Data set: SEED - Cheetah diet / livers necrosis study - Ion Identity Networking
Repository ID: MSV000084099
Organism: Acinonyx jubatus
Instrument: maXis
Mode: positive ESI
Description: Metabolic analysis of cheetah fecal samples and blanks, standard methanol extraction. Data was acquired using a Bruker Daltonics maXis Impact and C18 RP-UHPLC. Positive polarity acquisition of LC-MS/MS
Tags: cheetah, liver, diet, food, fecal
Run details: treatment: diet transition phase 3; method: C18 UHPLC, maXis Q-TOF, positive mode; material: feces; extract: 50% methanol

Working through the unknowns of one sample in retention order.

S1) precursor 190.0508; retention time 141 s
strong (>30%): 144.044 [C9H6NO+] 162.054 [C9H8NO2+]
medium (5-30%): 84.960 107.049 [C7H7O+] 116.049 [C8H6N+] 145.047 163.063
Call: Likely Kynurenic acid, O=C(O)c1cc(=O)c2ccccc2[nH]1 (C10H7NO3, [M+H]+).
Candidates for C10H7NO3 [M+H]+, with the chance of each: Kynurenic acid, O=C(O)c1cc(=O)c2ccccc2[nH]1, p=0.79; 8-hydroxy-2-quinolinecarboxylic acid, O=C(O)c1ccc2cccc(O)c2n1, p=0.05; something else, p=0.16

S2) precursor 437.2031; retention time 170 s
strong (>30%): 195.076 [C9H11N2O3+] 223.071 [C10H11N2O4+]
medium (5-30%): 116.071 [C5H10NO2+] 196.079 224.074 294.145 [C14H20N3O4+]
weak (<5%): 70.066 122.058 133.075 166.051 167.081 213.086 232.145 322.138
Call: Tentative composition C20H29N4O7+.

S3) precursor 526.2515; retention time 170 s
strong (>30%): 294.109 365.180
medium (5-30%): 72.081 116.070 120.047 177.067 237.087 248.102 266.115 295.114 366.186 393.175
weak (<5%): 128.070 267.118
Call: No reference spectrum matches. Formula: undetermined. Fragments with one fitting formula: 116.070 C5H10NO2+, 72.081 C4H10N+.

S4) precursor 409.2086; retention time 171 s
strong (>30%): 86.097 [C5H12N+] 141.102 [C7H13N2O+] 155.119 [C8H15N2O+] 183.113 [C9H15N2O2+] 200.139 [C9H18N3O2+]
medium (5-30%): 98.024 [C4H4NO2+] 136.076 [C8H10NO+] 138.091 [C8H12NO+] 165.055 [C9H9O3+] 166.088 182.080 [C7H10N4O2+•] 201.141 333.146 375.154
Call: [M+H]+ of C19H28N4O6; a weak lead is Asn-Leu-Tyr, CC(C)CC(NC(=O)C(N)CC(N)=O)C(=O)NC(Cc1ccc(O)cc1)C(=O)O or something close to it.
Candidates for C19H28N4O6 [M+H]+, with the chance of each: Asn-Leu-Tyr, CC(C)CC(NC(=O)C(N)CC(N)=O)C(=O)NC(Cc1ccc(O)cc1)C(=O)O, p=0.42; Asn-Ile-Tyr, CCC(C)C(NC(=O)C(N)CC(N)=O)C(=O)NC(Cc1ccc(O)cc1)C(=O)O, p=0.10; something else, p=0.48

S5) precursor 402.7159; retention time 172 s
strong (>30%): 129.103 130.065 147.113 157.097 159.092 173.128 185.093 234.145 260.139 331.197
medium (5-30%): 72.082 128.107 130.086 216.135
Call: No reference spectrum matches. Formula: undetermined. Fragments with one fitting formula: 159.092 C10H11N2+, 157.097 C7H13N2O2+, 147.113 C6H15N2O2+, 130.065 C9H8N+, 128.107 C7H14NO+. Possible markers: 159.092 (tryptophan immonium), 130.065 (indole methylene).

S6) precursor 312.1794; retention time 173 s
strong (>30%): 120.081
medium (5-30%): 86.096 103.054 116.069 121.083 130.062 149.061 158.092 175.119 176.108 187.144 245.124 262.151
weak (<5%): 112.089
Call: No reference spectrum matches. Formula: undetermined. Fragments with one fitting formula: 120.081 C8H10N+, 103.054 C8H7+, 86.096 C5H12N+. Possible markers: 120.081 (phenylalanine immonium).

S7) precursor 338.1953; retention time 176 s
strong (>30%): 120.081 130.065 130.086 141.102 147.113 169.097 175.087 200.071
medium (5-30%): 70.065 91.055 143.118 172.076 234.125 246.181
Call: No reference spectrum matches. Formula: undetermined. Fragments with one fitting formula: 147.113 C6H15N2O2+, 143.118 C7H15N2O+, 141.102 C7H13N2O+, 130.086 C6H12NO2+, 130.065 C9H8N+, 120.081 C8H10N+, 91.055 C7H7+, 70.065 C4H8N+. Possible markers: 130.065 (indole methylene), 120.081 (phenylalanine immonium), 91.055 (benzyl or tropylium).

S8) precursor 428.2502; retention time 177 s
strong (>30%): 129.103 [C6H13N2O+] 157.097 [C7H13N2O2+] 214.119 [C9H16N3O3+]
medium (5-30%): 72.081 [C4H10N+] 116.070 [C5H10NO2+] 130.106 136.076 [C8H10NO+] 155.079 183.148 201.084 211.141 [C6H19N4O4+] 215.124 268.171 285.192 [C13H25N4O3+]
Call: [M+H]+ of C19H33N5O6; a weak lead is CC(C)C(NC(=O)CN)C(=O)NCC(=O)NC(C(=O)N1CCCC1C(=O)O)C(C)C or something close to it.
Candidates for C19H33N5O6 [M+H]+, with the chance of each: CC(C)C(NC(=O)CN)C(=O)NCC(=O)NC(C(=O)N1CCCC1C(=O)O)C(C)C, p=0.60; something else, p=0.40

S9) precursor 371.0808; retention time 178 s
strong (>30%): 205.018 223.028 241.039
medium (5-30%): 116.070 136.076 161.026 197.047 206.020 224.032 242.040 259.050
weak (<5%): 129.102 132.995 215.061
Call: Likely metal adduct ion. A better scan would help confirm this.

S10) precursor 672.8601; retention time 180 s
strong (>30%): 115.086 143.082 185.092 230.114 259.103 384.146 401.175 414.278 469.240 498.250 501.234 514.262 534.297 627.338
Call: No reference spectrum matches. Formula: undetermined. Fragments with one fitting formula: 143.082 C6H11N2O2+.

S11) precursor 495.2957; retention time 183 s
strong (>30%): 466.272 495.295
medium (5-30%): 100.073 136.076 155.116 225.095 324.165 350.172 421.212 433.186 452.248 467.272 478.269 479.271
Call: Tentative composition C28H39N4O4+. A better scan would help confirm this.

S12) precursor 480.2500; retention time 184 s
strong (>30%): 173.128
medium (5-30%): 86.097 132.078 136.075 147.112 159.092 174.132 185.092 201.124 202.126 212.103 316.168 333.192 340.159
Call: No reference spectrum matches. Formula: undetermined. Fragments with one fitting formula: 173.128 C8H17N2O2+, 159.092 C10H11N2+, 136.075 C8H10NO+.

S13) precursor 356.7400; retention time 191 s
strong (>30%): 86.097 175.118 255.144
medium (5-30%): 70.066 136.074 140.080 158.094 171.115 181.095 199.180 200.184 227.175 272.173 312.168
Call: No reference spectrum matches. Formula: undetermined. Fragments with one fitting formula: 86.097 C5H12N+, 70.066 C4H8N+. Possible markers: 86.097 (leucine or isoleucine immonium), 70.066 (proline immonium).

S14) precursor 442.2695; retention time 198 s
strong (>30%): 206.119 [C12H16NO2+]
medium (5-30%): 72.081 [C4H10N+] 86.096 [C5H12N+] 107.050 [C7H7O+] 116.072 [C5H10NO2+] 205.133 207.121 220.134 [C13H18NO2+] 276.209 277.189 294.217 [C16H28N3O2+] 425.235 442.267 [C25H36N3O4+ precursor]
weak (<5%): 295.217 [C20H27N2+]
Call: Likely formula C25H35N3O4 ([M+H]+, ion C25H36N3O4+).
Candidates for C25H35N3O4 [M+H]+, with the chance of each: NCCCCN(CCCNC(=O)CCc1ccc(O)cc1)C(=O)CCc1ccc(O)cc1 (in silico), p=0.11; O=C(CCc1ccc(O)cc1)NCCCCNCCCNC(=O)CCc1ccc(O)cc1 (in silico), p=0.05; something else, p=0.84

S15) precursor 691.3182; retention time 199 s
strong (>30%): 120.081 [C8H10N+] 283.145 309.124 [C18H17N2O3+]
medium (5-30%): 132.100 136.077 [C8H10NO+] 175.087 [C10H11N2O+] 199.107 [C9H15N2O3+] 205.094 [C6H13N4O4+] 217.100 [C17H13+] 219.131 222.077 [C11H12NO4+] 292.095 310.127 396.159
Call: Tentative composition C33H47N4O12+.

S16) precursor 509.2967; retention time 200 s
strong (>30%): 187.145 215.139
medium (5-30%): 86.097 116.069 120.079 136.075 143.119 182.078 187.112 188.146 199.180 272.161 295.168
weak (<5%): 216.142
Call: Likely formula C25H40N4O7 ([M+H]+, ion C25H41N4O7+).

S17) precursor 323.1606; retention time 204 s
strong (>30%): 136.076 [C8H10NO+] 164.070 [C9H10NO2+]
medium (5-30%): 124.075 [C7H10NO+] 165.073 182.081 [C9H12NO3+]
weak (<5%): 105.070 125.079 137.081
Call: Tentative composition C16H23N2O5+.

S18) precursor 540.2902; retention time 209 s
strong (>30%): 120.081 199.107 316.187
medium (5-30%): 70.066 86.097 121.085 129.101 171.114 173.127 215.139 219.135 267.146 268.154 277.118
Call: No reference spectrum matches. Formula: undetermined. Fragments with one fitting formula: 120.081 C8H10N+. Possible markers: 120.081 (phenylalanine immonium).

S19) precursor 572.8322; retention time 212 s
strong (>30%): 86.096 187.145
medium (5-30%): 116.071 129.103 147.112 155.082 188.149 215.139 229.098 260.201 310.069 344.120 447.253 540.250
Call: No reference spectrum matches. Formula: undetermined. Fragments with one fitting formula: 155.082 C7H11N2O2+, 147.112 C6H15N2O2+, 116.071 C5H10NO2+, 86.096 C5H12N+. Possible markers: 86.096 (leucine or isoleucine immonium).

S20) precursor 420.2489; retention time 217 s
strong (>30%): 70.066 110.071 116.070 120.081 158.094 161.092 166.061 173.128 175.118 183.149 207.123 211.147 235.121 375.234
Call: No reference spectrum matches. Formula: undetermined. Fragments with one fitting formula: 161.092 C6H13N2O3+, 120.081 C8H10N+, 116.070 C5H10NO2+, 110.071 C5H8N3+. Possible markers: 120.081 (phenylalanine immonium), 110.071 (histidine immonium).

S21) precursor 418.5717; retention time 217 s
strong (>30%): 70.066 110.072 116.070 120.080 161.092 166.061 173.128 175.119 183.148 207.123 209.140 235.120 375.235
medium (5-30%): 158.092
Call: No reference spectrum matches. Formula: undetermined. Fragments with one fitting formula: 173.128 C8H17N2O2+, 166.061 C7H8N3O2+, 161.092 C6H13N2O3+, 120.080 C8H10N+, 116.070 C5H10NO2+, 110.072 C5H8N3+. Possible markers: 120.080 (phenylalanine immonium), 110.072 (histidine immonium).

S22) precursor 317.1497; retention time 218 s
strong (>30%): 124.075 [C7H10NO+]
medium (5-30%): 96.080 [C6H10N+] 105.035 [C7H5O+] 105.071 106.066 [C7H8N+] 146.094 149.061 150.092 [C9H12NO+] 180.102 [C10H14NO2+] 195.090 [C10H13NO3+•] 196.098 [C10H14NO3+] 234.122 289.154 [C16H21N2O3+] 301.147
Call: Likely formula C17H20N2O4 ([M+H]+, ion C17H21N2O4+).

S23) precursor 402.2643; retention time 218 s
strong (>30%): 402.264 [C24H36NO4+ precursor]
medium (5-30%): 340.263 [C23H34NO+] 384.254 [C24H34NO3+]
weak (<5%): 115.959 231.161 244.170 [C16H22NO+] 322.253 [C23H32N+] 323.255 330.204 341.265 366.240 369.222 385.257 387.254
Call: Likely formula C24H35NO4 ([M+H]+, ion C24H36NO4+).

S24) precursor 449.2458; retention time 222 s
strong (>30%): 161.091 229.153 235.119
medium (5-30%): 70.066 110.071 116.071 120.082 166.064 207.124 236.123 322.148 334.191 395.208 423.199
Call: Reads as magnesium adduct ion (MgC17H37N4O8+).

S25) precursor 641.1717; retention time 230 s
strong (>30%): 181.049 [C9H9O4+]
medium (5-30%): 167.070 [C9H11O3+] 173.092 177.055 [C10H9O3+] 182.055 209.080 [C11H13O4+] 602.017
weak (<5%): 70.066 230.111 235.131 622.038
Call: Tentative composition C28H33O17+.

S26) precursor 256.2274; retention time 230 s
strong (>30%): 256.227 [C15H30NO2+ precursor]
medium (5-30%): 81.071 [C6H9+] 83.086 [C6H11+] 95.085 [C7H11+] 105.069 [C8H9+] 107.085 [C8H11+] 152.113
Call: Tentative composition C15H30NO2+. A better scan would help confirm this.

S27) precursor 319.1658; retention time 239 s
strong (>30%): 148.076 [C9H10NO+] 166.086 [C9H12NO2+] 194.082 [C10H12NO3+]
medium (5-30%): 106.065 [C7H8N+] 124.077 134.060 [C8H8NO+] 135.067 136.077 [C8H10NO+] 149.082 167.089 176.069 195.085
weak (<5%): 120.078 150.089
Call: Likely formula C17H22N2O4 ([M+H]+, ion C17H23N2O4+).

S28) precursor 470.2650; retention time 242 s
strong (>30%): 344.172 345.181 [C19H25N2O4+] 470.264 [C26H36N3O5+ precursor]
medium (5-30%): 126.090 [C7H12NO+] 166.086 [C9H12NO2+] 178.085 180.101 [C10H14NO2+] 225.142 285.162 343.166 [C19H23N2O4+] 346.182
weak (<5%): 110.074 286.165 347.184
Call: Tentative composition C26H36N3O5+. May be an in-source fragment.

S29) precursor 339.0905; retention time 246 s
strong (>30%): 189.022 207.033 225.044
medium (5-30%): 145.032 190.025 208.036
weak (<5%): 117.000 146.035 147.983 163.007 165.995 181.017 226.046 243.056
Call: Likely siloxane background ion.
